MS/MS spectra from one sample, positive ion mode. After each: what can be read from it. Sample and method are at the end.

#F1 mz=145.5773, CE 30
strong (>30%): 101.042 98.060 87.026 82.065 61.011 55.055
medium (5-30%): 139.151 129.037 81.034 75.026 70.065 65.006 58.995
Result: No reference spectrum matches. No formula scored well. It comes off at 1.2 min.

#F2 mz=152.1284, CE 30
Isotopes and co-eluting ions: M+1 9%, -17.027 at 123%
strong (>30%): 59.049 [C3H7O+]
medium (5-30%): 124.112 117.091 [C6H13O2+] 79.054
Result: C6H18NO3+; most likely C6H14O3 as [M+NH4]+. No structure assigned. This scan alone may not settle the call. Confidence 0.92. It comes off at 1.3 min.

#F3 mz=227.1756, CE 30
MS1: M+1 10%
strong (>30%): 114.091 [C6H12NO+]
Result: The ion is C12H23N2O2+. This scan alone may not settle the call. Confidence 0.93. It comes off at 1.3 min.

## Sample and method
Source: Arabidopsis thaliana
Instrument: Thermo Q Exactive HF hybrid Orbitrap
Method: HILIC amide, positive mode
Material: plant tissue
Dataset: Arabidopsis Nit1 knockout metabolomics
Repository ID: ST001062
